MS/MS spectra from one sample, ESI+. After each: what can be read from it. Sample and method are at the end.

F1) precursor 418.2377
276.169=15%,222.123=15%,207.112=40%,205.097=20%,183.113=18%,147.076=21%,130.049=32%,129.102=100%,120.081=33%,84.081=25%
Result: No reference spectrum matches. Tentative formulas, best first: C19H36N3O5S+ (93% of fragment height). By mass alone: 84.081 C5H10N+. Possible markers: 84.081 (lysine or pipecolate immonium). Eluted at 4.3 min.

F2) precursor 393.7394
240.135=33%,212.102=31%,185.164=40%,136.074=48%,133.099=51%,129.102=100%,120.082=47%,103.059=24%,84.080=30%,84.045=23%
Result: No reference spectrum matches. No confident formula. By mass alone: 84.080 C5H10N+, 84.045 C4H6NO+. Possible markers: 84.080 (lysine or pipecolate immonium), 84.045 (glutamate or glutamine fragment). Eluted at 4.3 min.

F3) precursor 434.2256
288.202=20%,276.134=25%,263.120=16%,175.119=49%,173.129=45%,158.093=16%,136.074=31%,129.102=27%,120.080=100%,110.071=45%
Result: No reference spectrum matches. No confident formula. Eluted at 4.3 min.

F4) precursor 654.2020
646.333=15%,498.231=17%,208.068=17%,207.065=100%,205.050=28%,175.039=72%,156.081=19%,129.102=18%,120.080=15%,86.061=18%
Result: Best ion formula, uncertain: C29H36NO16+. (p = 0.79). Eluted at 4.3 min.
Peak formulas, by exact mass: 156.081: C11H10N+ | 175.039: C10H7O3+ | 205.050: C11H9O4+ | 207.065: C11H11O4+

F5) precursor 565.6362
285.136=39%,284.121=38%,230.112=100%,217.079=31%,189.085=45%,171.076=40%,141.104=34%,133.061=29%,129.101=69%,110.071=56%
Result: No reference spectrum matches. No confident formula. Eluted at 4.3 min.

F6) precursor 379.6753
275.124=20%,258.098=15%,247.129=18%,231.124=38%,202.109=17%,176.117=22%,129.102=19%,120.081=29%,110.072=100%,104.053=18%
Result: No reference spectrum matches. No confident formula. Eluted at 4.4 min.

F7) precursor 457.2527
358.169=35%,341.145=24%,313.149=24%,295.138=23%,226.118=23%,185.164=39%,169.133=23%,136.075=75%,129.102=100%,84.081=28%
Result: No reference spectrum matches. No confident formula. By mass alone: 84.081 C5H10N+. Possible markers: 84.081 (lysine or pipecolate immonium). Eluted at 4.4 min.

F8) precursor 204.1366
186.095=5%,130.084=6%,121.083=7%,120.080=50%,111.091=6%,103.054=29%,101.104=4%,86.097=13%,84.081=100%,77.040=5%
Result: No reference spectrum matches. Tentative formulas, best first: C13H18NO+ (58% of fragment height). If right, neutral C13H17NO, [M+H]+. Under C13H18NO+: peaks explained: 103.054 C8H7+, 86.097 C5H12N+, 84.081 C5H10N+, 77.040 C6H5+. Eluted at 4.4 min.

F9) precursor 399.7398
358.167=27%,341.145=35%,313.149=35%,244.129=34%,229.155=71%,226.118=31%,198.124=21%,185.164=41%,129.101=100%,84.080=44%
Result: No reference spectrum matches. No confident formula. By mass alone: 84.080 C5H10N+. Possible markers: 84.080 (lysine or pipecolate immonium). Eluted at 4.4 min.

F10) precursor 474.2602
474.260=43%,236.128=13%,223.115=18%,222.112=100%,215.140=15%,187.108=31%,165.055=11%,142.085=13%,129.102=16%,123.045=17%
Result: Tentatively Di-dihydrocaffeoyl spermidine, O=C(CCc1ccc(O)c(O)c1)NCCCCNCCCNC(=O)CCc1ccc(O)c(O)c1 or a related isomer (C25H35N3O6, [M+H]+). (p = 0.58). Eluted at 4.4 min.
Peak formulas, by exact mass: 123.045: C7H7O2+ | 142.085: C7H12NO2+ | 165.055: C9H9O3+ | 187.108: C8H15N2O3+ | 215.140: C10H19N2O3+ | 222.112: C12H16NO3+ | 236.128: C13H18NO3+ | 474.260: precursor
Possible structures for C25H35N3O6 [M+H]+ (probability): Di-dihydrocaffeoyl spermidine, O=C(CCc1ccc(O)c(O)c1)NCCCCNCCCNC(=O)CCc1ccc(O)c(O)c1: 0.19 | NCCCN(CCCCNC(=O)CCc1ccc(O)c(O)c1)C(=O)CCc1ccc(O)c(O)c1: 0.07 | something else: 0.74

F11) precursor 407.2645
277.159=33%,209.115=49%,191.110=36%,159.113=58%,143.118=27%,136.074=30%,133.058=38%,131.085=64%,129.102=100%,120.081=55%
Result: Tentatively isoleucylphenylalanyllysine, CCC(C)C(N)C(=O)NC(Cc1ccccc1)C(=O)NC(CCCCN)C(=O)O or a related isomer (C21H34N4O4, [M+H]+). Class: Polypeptides. A better scan would help confirm this. (p = 0.51). Eluted at 4.4 min.
Peak formulas, by exact mass: 131.085: C10H11+ | 143.118: C7H15N2O+ | 159.113: C7H15N2O2+

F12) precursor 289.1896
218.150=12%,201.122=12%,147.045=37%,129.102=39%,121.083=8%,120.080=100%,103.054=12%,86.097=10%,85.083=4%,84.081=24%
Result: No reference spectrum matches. Tentative formulas, best first: C17H25N2O2+ (65% of fragment height). By mass alone: 86.097 C5H12N+, 84.081 C5H10N+. Possible markers: 84.081 (lysine or pipecolate immonium). Eluted at 4.4 min.

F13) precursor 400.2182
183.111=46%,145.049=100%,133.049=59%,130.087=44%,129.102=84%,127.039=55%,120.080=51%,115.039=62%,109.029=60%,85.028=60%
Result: Best ion formula, uncertain: C16H34NO10+. A better scan would help confirm this. (p = 0.77). Eluted at 4.5 min.
Peak formulas, by exact mass: 85.028: C4H5O2+ | 109.029: C6H5O2+ | 115.039: C5H7O3+ | 127.039: C6H7O3+ | 133.049: C5H9O4+ | 145.049: C6H9O4+

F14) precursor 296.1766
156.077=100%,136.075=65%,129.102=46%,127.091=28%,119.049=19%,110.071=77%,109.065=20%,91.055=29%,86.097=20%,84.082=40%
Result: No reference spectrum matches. No confident formula. By mass alone: 91.055 C7H7+, 86.097 C5H12N+, 84.082 C5H10N+. Possible markers: 91.055 (benzyl or tropylium), 86.097 (leucine or isoleucine immonium), 84.082 (lysine or pipecolate immonium). Eluted at 4.5 min.

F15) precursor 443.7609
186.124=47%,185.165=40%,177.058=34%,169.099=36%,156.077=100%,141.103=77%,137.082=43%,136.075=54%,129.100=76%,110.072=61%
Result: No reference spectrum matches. No confident formula. By mass alone: 141.103 C7H13N2O+. Eluted at 4.5 min.

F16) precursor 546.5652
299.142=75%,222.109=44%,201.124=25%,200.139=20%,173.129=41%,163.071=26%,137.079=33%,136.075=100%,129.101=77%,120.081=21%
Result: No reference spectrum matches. No confident formula. Eluted at 4.5 min.

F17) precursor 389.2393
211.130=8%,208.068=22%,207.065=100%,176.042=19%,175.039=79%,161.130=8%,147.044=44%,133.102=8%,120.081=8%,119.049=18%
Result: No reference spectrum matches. No confident formula. By mass alone: 133.102 C10H13+. Eluted at 4.5 min.

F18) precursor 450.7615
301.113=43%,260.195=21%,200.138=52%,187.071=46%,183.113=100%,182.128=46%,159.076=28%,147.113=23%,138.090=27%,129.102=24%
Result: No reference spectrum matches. No confident formula. Eluted at 4.5 min.

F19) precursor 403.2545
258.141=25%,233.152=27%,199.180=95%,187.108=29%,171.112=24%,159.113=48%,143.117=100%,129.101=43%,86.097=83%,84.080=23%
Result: Likely formula C18H34N4O6 ([M+H]+, ion C18H35N4O6+). A better scan would help confirm this. (p = 0.91). Eluted at 4.6 min.
Peak formulas, by exact mass: 84.080: C5H10N+ | 86.097: C5H12N+ | 143.117: C7H15N2O+ | 159.113: C7H15N2O2+ | 171.112: C8H15N2O2+ | 187.108: C8H15N2O3+ | 199.180: C11H23N2O+ | 233.152: C15H21O2+

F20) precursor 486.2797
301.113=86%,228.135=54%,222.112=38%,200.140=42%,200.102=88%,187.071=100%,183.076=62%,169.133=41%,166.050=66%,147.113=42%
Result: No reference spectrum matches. No confident formula. Eluted at 4.6 min.

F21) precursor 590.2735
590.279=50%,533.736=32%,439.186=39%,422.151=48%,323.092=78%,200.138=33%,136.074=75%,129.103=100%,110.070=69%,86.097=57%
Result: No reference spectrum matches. No confident formula. By mass alone: 86.097 C5H12N+. Possible markers: 86.097 (leucine or isoleucine immonium). Eluted at 4.6 min.

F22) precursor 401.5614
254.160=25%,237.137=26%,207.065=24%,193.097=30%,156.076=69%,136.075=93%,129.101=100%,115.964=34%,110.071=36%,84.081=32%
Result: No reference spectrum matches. No confident formula. By mass alone: 84.081 C5H10N+. Possible markers: 84.081 (lysine or pipecolate immonium). Eluted at 4.6 min.

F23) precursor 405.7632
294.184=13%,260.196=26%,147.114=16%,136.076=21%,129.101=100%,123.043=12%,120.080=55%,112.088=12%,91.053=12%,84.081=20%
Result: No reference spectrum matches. No confident formula. By mass alone: 84.081 C5H10N+. Possible markers: 84.081 (lysine or pipecolate immonium). Eluted at 4.6 min.

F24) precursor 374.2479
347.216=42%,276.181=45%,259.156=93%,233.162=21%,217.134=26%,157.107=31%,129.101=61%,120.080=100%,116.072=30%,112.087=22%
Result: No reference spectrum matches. No confident formula. Eluted at 4.6 min.

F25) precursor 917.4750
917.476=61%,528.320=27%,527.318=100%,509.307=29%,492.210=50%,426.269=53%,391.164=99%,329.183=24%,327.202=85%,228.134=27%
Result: Likely formula C39H68N10O13S ([M+H]+, ion C39H69N10O13S+). Class: Carboxylic acids and derivatives. (p = 0.78). Eluted at 4.6 min.
Possible structures for C39H68N10O13S [M+H]+ (probability): CSCCC(NC(=O)C(CO)NC(=O)C1CCCN1C(=O)C(NC(=O)C(NC(=O)C(CCC(N)=O)NC(=O)C(NC(=O)C(N)C(C)C)C(C)C)C(C)C)C(C)O)C(=O)NCC(=O)O (in silico): 0.15 | something else: 0.85

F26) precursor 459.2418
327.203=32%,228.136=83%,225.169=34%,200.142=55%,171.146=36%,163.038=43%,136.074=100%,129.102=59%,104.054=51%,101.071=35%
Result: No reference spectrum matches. No confident formula. By mass alone: 101.071 C4H9N2O+. Eluted at 4.6 min.

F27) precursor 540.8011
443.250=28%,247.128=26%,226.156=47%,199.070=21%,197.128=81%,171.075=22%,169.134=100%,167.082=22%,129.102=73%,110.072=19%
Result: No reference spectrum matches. No confident formula. Eluted at 4.7 min.

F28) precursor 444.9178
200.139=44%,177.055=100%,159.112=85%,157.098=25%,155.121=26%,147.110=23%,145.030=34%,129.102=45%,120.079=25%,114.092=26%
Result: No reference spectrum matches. No confident formula. By mass alone: 114.092 C6H12NO+. Eluted at 4.7 min.

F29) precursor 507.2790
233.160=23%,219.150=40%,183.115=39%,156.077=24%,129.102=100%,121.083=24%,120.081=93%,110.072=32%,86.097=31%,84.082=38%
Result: Best ion formula, uncertain: C25H39N4O7+. The call may need more than this one scan. (p = 0.52). Eluted at 4.7 min.
Peak formulas, by exact mass: 84.082: C5H10N+ | 86.097: C5H12N+ | 110.072: C5H8N3+ | 156.077: C6H10N3O2+ | 219.150: C13H19N2O+ | 233.160: C9H21N4O3+

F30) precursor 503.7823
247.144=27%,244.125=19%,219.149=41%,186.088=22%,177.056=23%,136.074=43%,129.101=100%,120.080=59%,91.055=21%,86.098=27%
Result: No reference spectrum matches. No confident formula. By mass alone: 91.055 C7H7+, 86.098 C5H12N+. Possible markers: 91.055 (benzyl or tropylium), 86.098 (leucine or isoleucine immonium). Eluted at 4.7 min.

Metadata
Sample origin: Solanum tuberosum
Instrument: maXis Impact
Preparation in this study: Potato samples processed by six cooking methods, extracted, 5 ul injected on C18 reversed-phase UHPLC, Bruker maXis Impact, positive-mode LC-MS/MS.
Run details: strain: Atlantic; method: C18 reversed-phase, positive polarity, maXis Impact; treatment: Microwaved; material: potato tuber; flesh color: White
Study: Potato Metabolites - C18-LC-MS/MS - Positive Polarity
